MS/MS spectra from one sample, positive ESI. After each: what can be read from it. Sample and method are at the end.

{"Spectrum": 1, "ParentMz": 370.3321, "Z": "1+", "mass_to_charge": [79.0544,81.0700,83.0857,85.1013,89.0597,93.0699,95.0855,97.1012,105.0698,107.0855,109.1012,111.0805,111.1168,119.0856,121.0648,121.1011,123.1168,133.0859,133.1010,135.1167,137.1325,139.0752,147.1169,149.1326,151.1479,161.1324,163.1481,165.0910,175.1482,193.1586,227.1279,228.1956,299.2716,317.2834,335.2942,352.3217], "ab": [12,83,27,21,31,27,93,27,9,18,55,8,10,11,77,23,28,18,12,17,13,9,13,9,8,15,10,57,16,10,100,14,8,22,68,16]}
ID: The ion is C22H44NO3+. Estimated probability 0.99. RT 731 s.
Assigned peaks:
352.3217 C22H42NO2+ loss of H2O
335.2942 C22H39O2+ loss of H2O + NH3
317.2834 C22H37O+ loss of 2 H2O + NH3
299.2716 C22H35+ loss of H9NO3
228.1956 C13H26NO2+
193.1586 C13H21O+
175.1482 C13H19+
165.0910 C10H13O2+
163.1481 C12H19+
161.1324 C12H17+
151.1479 C11H19+
149.1326 C11H17+
147.1169 C11H15+
139.0752 C8H11O2+
137.1325 C10H17+
135.1167 C10H15+
133.1010 C10H13+
123.1168 C9H15+
121.1011 C9H13+
121.0648 C8H9O+
119.0856 C9H11+
111.1168 C8H15+
111.0805 C7H11O+
109.1012 C8H13+
107.0855 C8H11+
105.0698 C8H9+
97.1012 C7H13+
95.0855 C7H11+
93.0699 C7H9+
85.1013 C6H13+
83.0857 C6H11+
81.0700 C6H9+
79.0544 C6H7+

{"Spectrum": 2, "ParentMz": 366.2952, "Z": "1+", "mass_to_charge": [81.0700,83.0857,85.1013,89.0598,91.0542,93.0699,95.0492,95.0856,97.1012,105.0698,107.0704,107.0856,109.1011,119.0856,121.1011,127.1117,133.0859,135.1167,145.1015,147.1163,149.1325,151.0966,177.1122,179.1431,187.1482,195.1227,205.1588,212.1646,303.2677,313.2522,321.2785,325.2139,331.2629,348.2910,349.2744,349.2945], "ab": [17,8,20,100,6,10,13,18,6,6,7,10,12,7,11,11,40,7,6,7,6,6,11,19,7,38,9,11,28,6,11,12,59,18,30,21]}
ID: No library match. No confident formula. Fragments with one fitting formula: 149.1325 C11H17+, 147.1163 C11H15+, 145.1015 C11H13+, 135.1167 C10H15+, 121.1011 C9H13+, 119.0856 C9H11+, 109.1011 C8H13+, 107.0856 C8H11+, 107.0704 C4H11O3+, 105.0698 C8H9+, 97.1012 C7H13+, 95.0856 C7H11+, 93.0699 C7H9+, 91.0542 C7H7+, 89.0598 C4H9O2+, 85.1013 C6H13+, 83.0857 C6H11+, 81.0700 C6H9+. RT 735 s.

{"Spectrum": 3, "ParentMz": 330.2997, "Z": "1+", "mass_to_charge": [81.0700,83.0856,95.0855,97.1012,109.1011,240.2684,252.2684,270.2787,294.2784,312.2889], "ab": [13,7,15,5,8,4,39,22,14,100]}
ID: Tentatively the lipid Cer 19:0;O2 (C19H39NO3, [M+H]+). Estimated probability 0.64. RT 737 s.
Assigned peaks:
312.2889 C19H38NO2+ loss of H2O
294.2784 C19H36NO+ loss of 2 H2O
270.2787 C17H36NO+ loss of C2H4O2
252.2684 C17H34N+ loss of C2H6O3
240.2684 C16H34N+ loss of C3H6O3
109.1011 C8H13+
97.1012 C7H13+
95.0855 C7H11+
83.0856 C6H11+
81.0700 C6H9+

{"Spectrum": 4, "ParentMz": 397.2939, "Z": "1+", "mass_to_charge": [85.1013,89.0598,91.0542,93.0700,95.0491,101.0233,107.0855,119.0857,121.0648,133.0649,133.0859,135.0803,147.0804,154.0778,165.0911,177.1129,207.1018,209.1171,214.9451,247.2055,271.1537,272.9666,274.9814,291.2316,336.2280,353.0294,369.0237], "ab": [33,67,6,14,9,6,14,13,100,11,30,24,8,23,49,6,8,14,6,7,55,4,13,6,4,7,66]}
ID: Tentatively nonoxynol 4, CCCCCCCCCc1ccc(OCCOCCOCCOCCO)cc1 or a related isomer (C23H40O5, [M+H]+). Estimated probability 0.51. RT 737 s.
Structure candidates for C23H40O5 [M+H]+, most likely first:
CCCCCCC(C)(C)c1ccc(OCCOCCOCCOCCO)cc1: 25%
nonoxynol 4, CCCCCCCCCc1ccc(OCCOCCOCCOCCO)cc1: 19%
something else: 56%
Assigned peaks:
291.2316 C19H31O2+
271.1537 C14H23O5+
247.2055 C17H27O+
209.1171 C12H17O3+
207.1018 C12H15O3+
165.0911 C10H13O2+
154.0778 C12H10+•
147.0804 C10H11O+
135.0803 C9H11O+
133.0649 C9H9O+
121.0648 C8H9O+
119.0857 C9H11+
107.0855 C8H11+
101.0233 C4H5O3+
95.0491 C6H7O+
93.0700 C7H9+
91.0542 C7H7+
85.1013 C6H13+

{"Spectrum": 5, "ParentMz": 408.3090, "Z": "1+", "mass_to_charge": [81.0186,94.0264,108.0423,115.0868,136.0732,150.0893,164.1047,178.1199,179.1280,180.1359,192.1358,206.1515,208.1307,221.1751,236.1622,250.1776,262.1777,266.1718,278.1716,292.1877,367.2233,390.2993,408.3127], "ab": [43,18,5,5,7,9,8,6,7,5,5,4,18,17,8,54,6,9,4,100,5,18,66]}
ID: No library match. Formula candidates: C22H43NNaO4+ (94% of fragment height). Neutral losses: H2O to 390.2993. Fragments with one fitting formula: 115.0868 C5H11N2O+. RT 743 s.

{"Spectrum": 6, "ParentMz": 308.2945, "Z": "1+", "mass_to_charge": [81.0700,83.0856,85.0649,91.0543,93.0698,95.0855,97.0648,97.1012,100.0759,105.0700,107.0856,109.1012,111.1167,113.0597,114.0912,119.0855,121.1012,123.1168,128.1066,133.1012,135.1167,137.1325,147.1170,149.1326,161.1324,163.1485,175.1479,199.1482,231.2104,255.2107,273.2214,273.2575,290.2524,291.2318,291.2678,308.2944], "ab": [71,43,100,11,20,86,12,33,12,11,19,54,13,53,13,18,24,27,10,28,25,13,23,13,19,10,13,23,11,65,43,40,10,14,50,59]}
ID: Tentatively the lipid FA 20:2 amide (C20H37NO, [M+H]+). Estimated probability 0.52. RT 744 s.
Assigned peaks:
308.2944 C20H38NO+ (precursor)
291.2678 C20H35O+ loss of NH3
273.2575 C20H33+ loss of H2O + NH3
231.2104 C17H27+ loss of C3H11NO
163.1485 C12H19+
161.1324 C12H17+
149.1326 C11H17+
147.1170 C11H15+
137.1325 C10H17+
135.1167 C10H15+
133.1012 C10H13+
128.1066 C7H14NO+
123.1168 C9H15+
121.1012 C9H13+
119.0855 C9H11+
114.0912 C6H12NO+
111.1167 C8H15+
109.1012 C8H13+
107.0856 C8H11+
105.0700 C8H9+
100.0759 C5H10NO+
97.1012 C7H13+
97.0648 C6H9O+
95.0855 C7H11+
93.0698 C7H9+
91.0543 C7H7+
85.0649 C5H9O+
83.0856 C6H11+
81.0700 C6H9+

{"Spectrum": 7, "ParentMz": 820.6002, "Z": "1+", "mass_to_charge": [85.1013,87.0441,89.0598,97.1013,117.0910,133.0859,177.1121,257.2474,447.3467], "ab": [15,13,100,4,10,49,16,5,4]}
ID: Tentatively CCCCCCCCCCCCOCCOCCOCCOCCOCCOCCOCCOCCOCCOCCOCCOCCOCCOCCO or a related isomer (C40H82O15, [M+NH4]+). Likely class: Organooxygen compounds. Estimated probability 0.56. RT 745 s.
Structure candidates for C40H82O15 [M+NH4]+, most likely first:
CCCCCCCCCCCCOCCOCCOCCOCCOCCOCCOCCOCCOCCOCCOCCOCCOCCOCCO: 56%
something else: 44%
Assigned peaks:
447.3467 C28H47O4+
257.2474 C16H33O2+
177.1121 C8H17O4+
133.0859 C6H13O3+
117.0910 C6H13O2+
97.1013 C7H13+
89.0598 C4H9O2+
87.0441 C4H7O2+
85.1013 C6H13+

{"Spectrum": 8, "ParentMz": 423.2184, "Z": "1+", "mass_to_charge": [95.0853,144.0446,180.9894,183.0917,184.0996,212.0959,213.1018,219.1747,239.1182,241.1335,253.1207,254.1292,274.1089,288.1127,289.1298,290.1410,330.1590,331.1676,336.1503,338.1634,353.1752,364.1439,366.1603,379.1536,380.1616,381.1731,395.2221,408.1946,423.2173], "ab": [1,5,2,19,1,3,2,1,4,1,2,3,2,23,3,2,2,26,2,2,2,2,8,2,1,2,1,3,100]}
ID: C27H27N4O+; most likely C27H26N4O as [M+H]+. No structure assigned. Estimated probability 0.87. RT 745 s.
Assigned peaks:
423.2173 C27H27N4O+ (precursor)
408.1946 C26H24N4O+•
395.2221 C26H27N4+ loss of CO
381.1731 C24H21N4O+ loss of C3H6
379.1536 C24H19N4O+ loss of C3H8
366.1603 C24H20N3O+ loss of C3H7N
364.1439 C24H18N3O+ loss of C3H9N
353.1752 C23H21N4+ loss of C4H6O
338.1634 C23H20N3+ loss of C4H7NO
336.1503 C23H18N3+ loss of C4H9NO
331.1676 C21H21N3O+•
330.1590 C21H20N3O+ loss of C6H7N
288.1127 C18H14N3O+
254.1292 C15H16N3O+
241.1335 C15H17N2O+
239.1182 C15H15N2O+
183.0917 C12H11N2+
144.0446 C9H6NO+
95.0853 C7H11+
